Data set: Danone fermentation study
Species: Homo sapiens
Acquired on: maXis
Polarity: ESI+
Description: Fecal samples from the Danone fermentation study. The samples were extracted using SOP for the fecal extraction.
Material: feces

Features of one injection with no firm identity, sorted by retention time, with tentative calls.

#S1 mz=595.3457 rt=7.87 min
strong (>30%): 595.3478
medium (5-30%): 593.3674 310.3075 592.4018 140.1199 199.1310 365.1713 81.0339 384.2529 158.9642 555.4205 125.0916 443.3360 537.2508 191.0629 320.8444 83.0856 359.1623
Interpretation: Tentative composition C30H52NaO10+. This ion alone may not settle the call.

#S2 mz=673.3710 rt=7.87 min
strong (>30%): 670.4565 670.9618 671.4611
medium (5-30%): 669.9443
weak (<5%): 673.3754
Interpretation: Tentative composition C39H54NaO8+. This ion alone may not settle the call. Some main peaks are unassigned, so the spectrum may be mixed.

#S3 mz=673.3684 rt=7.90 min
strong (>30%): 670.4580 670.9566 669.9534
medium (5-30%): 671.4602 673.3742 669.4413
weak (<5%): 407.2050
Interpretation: Tentative composition C39H54NaO8+. This ion alone may not settle the call. Some main peaks are unassigned, so the spectrum may be mixed.

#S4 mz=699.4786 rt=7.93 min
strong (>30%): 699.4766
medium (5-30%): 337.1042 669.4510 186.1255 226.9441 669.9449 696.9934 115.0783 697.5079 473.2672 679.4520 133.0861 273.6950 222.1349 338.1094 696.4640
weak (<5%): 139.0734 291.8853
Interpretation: Tentative composition C40H68NaO8+. This ion alone may not settle the call.

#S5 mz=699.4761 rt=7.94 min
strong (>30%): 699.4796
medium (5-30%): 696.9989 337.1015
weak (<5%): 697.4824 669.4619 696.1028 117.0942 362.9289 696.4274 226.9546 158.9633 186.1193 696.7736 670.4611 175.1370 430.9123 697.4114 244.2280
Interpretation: Tentative composition C40H68NaO8+. This ion alone may not settle the call.

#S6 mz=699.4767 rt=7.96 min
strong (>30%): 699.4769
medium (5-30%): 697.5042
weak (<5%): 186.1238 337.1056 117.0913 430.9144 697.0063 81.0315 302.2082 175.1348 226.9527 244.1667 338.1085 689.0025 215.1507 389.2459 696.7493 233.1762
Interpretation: Low-mass fragments fit 117.0913 C6H13O2+. No confident formula. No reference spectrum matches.

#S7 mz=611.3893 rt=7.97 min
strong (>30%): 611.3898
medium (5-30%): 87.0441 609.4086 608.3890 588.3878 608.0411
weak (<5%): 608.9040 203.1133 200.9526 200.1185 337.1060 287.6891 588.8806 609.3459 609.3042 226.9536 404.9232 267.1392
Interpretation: Low-mass fragments fit 87.0441 C4H7O2+. No confident formula. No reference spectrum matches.

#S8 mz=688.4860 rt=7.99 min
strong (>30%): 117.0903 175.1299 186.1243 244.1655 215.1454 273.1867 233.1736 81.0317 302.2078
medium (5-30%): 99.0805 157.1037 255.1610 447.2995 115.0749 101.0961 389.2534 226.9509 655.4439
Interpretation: Low-mass fragments fit 101.0961 C6H13O+, 99.0805 C6H11O+. No confident formula. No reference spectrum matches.

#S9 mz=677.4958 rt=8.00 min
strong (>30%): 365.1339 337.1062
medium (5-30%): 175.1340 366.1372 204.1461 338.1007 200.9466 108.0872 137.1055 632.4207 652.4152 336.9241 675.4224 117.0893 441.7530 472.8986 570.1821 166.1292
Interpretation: Tentative composition C40H69O8+. A better scan would help confirm this.

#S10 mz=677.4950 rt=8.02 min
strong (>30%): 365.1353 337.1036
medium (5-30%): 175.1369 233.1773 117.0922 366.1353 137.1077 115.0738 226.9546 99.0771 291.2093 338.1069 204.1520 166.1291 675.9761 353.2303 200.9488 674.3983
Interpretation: Tentative composition C40H69O8+. A better scan would help confirm this.

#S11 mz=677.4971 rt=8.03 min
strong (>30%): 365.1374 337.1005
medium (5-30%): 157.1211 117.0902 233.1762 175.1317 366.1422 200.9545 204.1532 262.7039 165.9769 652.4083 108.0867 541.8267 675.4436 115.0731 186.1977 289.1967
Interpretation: Tentative composition C40H69O8+. A better scan would help confirm this.

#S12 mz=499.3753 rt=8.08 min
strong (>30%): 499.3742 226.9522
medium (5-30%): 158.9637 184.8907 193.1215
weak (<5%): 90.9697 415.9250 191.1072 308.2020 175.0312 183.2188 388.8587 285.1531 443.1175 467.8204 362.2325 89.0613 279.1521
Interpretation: Tentative composition C30H52NaO4+. A better scan would help confirm this.

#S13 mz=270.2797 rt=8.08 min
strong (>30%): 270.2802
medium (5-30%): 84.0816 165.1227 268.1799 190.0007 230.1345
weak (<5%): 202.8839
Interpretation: Tentative composition C17H36NO+. A better scan would help confirm this.

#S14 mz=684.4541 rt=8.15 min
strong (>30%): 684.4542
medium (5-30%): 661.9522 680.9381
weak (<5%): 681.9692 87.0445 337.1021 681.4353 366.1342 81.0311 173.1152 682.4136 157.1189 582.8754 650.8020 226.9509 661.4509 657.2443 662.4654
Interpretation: Tentative composition C44H60NO5+. What was isolated is the M+2 isotope of that ion.

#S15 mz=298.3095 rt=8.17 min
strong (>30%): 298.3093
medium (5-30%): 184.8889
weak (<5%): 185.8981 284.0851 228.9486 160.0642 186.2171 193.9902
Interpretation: Tentative composition C19H40NO+.

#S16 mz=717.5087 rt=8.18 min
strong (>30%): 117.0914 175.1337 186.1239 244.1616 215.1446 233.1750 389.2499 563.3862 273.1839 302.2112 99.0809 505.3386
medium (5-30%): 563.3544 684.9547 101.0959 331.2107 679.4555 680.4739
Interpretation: Low-mass fragments fit 117.0914 C6H13O2+, 99.0809 C6H11O+. No confident formula. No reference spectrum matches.

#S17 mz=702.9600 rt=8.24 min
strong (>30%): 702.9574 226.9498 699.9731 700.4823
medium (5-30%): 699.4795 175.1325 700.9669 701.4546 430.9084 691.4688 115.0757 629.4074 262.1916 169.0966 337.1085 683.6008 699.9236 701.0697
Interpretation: Low-mass fragments fit 115.0757 C6H11O2+. No confident formula. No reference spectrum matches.

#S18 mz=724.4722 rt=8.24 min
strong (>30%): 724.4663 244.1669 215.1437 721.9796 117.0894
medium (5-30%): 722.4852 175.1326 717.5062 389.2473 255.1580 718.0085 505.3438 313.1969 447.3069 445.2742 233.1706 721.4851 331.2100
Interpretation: No confident formula. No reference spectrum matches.

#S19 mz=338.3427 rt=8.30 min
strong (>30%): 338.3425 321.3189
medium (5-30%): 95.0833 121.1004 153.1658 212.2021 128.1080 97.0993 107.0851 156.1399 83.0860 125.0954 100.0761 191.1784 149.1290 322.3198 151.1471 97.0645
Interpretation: Assigned ions: 121.1004 C9H13+, 107.0851 C8H11+, 83.0860 C6H11+. Ion formula C22H44NO+; adduct and structure open.

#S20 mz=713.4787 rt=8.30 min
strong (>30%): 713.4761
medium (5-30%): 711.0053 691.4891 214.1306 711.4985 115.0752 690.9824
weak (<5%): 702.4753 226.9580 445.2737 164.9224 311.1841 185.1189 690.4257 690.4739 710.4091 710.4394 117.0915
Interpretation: Low-mass fragments fit 117.0915 C6H13O2+. No confident formula. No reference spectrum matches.

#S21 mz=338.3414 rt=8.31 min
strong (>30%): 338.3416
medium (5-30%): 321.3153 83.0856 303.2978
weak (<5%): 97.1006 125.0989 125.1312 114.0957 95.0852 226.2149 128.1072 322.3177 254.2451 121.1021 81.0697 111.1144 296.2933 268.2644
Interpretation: Neutral losses: NH3 to 321.3153, C3H6 to 296.2933. Peaks explained: 321.3153 C22H41O+, 226.2149 C14H28NO+, 128.1072 C7H14NO+, 97.1006 C7H13+, 95.0852 C7H11+, 83.0856 C6H11+. Probably FA 22:1 amide, C22H43NO, as [M+H]+.

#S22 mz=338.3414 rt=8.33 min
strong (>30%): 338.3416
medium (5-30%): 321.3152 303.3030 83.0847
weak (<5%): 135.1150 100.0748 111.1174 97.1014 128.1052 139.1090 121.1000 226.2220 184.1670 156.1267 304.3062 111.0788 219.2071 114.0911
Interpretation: Neutral losses: NH3 to 321.3152, H2O + NH3 to 303.3030. Probably FA 22:1 amide, C22H43NO, as [M+H]+.

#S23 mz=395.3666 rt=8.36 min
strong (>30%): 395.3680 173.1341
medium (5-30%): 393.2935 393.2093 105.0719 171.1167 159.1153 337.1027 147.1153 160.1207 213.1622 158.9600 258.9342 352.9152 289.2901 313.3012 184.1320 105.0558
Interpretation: Tentative composition C29H47+. A better scan would help confirm this.

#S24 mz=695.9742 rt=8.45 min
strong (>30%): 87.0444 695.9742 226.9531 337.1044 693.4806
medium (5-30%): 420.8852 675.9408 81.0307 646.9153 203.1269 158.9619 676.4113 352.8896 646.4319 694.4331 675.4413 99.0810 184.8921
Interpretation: Low-mass fragments fit 99.0810 C6H11O+, 87.0444 C4H7O2+. No confident formula. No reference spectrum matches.

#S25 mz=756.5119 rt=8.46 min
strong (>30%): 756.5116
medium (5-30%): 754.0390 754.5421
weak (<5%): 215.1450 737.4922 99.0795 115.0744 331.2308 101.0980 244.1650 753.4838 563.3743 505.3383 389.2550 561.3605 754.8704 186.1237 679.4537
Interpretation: Tentative composition C41H75NO9P+. A better scan would help confirm this.
